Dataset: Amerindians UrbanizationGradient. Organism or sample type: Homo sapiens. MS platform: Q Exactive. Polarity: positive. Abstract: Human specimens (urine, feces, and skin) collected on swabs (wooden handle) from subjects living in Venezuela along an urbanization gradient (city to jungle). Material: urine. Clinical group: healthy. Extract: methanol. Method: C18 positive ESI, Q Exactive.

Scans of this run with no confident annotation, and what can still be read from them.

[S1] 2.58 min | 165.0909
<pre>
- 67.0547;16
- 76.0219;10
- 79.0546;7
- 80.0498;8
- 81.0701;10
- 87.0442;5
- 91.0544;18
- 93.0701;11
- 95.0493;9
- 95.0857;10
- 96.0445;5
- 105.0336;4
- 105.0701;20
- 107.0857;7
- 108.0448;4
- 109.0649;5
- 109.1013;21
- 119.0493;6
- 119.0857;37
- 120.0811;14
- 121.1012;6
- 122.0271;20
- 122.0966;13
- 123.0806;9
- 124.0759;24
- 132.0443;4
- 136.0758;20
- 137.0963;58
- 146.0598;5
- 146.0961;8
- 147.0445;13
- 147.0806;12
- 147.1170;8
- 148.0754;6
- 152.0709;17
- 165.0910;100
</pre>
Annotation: Mass differences fit H2O to 147.0806, CO to 137.0963, CH2O2 to 119.0857, C2H4O2 to 105.0701. Small ions: 121.1012 C9H13+, 120.0811 C8H10N+, 119.0857 C9H11+, 109.1013 C8H13+, 107.0857 C8H11+, 105.0701 C8H9+, 95.0857 C7H11+, 93.0701 C7H9+, 91.0544 C7H7+, 87.0442 C4H7O2+, 81.0701 C6H9+, 79.0546 C6H7+, 67.0547 C5H7+.

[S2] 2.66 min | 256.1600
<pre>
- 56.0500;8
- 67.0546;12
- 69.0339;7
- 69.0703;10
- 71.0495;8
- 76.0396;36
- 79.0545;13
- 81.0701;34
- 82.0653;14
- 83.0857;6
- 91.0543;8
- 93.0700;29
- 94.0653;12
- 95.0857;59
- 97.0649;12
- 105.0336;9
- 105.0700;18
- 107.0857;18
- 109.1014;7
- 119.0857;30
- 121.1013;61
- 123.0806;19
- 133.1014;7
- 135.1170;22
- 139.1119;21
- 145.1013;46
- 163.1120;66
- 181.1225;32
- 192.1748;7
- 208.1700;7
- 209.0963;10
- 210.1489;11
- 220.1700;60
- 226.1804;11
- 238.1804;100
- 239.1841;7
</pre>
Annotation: Small ions: 56.0500 C3H6N+.

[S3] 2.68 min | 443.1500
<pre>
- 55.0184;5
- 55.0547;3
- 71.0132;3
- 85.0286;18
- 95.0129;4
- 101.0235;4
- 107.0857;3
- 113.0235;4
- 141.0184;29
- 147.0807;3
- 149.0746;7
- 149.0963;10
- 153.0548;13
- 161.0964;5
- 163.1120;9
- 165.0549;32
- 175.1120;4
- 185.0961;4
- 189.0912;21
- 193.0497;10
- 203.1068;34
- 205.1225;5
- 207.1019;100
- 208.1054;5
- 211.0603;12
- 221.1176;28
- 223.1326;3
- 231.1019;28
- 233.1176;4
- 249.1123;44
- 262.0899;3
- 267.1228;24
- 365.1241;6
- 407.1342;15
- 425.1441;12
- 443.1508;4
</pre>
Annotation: Small ions: 85.0286 C4H5O2+, 55.0184 C3H3O+. Formula candidates: C27H23O6+ (86% of fragment height); C18H28NaO11+ (97% of fragment height).

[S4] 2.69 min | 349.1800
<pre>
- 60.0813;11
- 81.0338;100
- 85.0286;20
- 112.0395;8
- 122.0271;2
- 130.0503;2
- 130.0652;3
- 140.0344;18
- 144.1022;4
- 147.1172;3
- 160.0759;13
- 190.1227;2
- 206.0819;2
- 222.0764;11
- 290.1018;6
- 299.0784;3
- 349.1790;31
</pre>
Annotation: Small ions: 140.0344 C6H6NO3+, 112.0395 C5H6NO2+, 85.0286 C4H5O2+, 60.0813 C3H10N+. Formula candidates: C15H29N2O5S+ (80% of fragment height).

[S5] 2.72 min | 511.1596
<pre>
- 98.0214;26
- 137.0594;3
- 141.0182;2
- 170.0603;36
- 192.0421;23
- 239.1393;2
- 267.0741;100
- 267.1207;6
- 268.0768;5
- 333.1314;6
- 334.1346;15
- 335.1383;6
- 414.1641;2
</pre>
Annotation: Ion formula probably C26H24N4NaO6+. Estimated probability 0.81.
Peaks: 98.0214 C2H5NNaO2+; 170.0603 C11H8NO+; 192.0421 C11H7NNaO+; 334.1346 C23H16N3+ loss of C3H8NNaO6

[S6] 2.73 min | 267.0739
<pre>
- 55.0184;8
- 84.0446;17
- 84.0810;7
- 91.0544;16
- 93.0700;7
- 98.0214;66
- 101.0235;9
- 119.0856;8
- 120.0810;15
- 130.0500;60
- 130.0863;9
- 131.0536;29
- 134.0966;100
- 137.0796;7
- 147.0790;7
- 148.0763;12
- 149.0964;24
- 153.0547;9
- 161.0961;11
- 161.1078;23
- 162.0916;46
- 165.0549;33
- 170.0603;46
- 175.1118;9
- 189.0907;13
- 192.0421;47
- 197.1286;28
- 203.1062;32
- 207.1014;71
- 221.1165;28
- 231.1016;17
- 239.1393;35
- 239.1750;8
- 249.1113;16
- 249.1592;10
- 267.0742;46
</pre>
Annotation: Ion formula probably C13H12N2NaO3+.

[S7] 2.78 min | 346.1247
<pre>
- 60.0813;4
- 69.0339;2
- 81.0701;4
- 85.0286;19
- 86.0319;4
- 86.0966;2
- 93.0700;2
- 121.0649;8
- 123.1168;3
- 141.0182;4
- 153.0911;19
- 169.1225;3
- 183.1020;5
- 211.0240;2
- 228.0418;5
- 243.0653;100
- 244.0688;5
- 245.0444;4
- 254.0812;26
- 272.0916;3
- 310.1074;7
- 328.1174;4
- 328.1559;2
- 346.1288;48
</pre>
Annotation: Small ions: 85.0286 C4H5O2+. Formula candidates: C11H25NO9P+ (83% of fragment height); C16H21NNaO6+ (93% of fragment height).

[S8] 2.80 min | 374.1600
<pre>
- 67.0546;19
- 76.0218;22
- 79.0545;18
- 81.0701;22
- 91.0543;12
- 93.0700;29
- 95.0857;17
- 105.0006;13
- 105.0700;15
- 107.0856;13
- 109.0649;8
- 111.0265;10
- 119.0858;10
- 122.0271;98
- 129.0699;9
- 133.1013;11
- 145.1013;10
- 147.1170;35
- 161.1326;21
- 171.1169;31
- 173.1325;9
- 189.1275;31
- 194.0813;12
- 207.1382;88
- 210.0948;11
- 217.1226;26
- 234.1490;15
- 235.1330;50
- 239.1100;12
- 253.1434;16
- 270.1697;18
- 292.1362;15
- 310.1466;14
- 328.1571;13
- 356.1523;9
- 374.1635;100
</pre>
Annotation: Small ions: 173.1325 C13H17+, 171.1169 C13H15+, 161.1326 C12H17+, 147.1170 C11H15+, 145.1013 C11H13+, 133.1013 C10H13+, 129.0699 C10H9+, 119.0858 C9H11+, 107.0856 C8H11+, 105.0700 C8H9+, 95.0857 C7H11+, 93.0700 C7H9+, 91.0543 C7H7+, 81.0701 C6H9+, 79.0545 C6H7+, 67.0546 C5H7+.
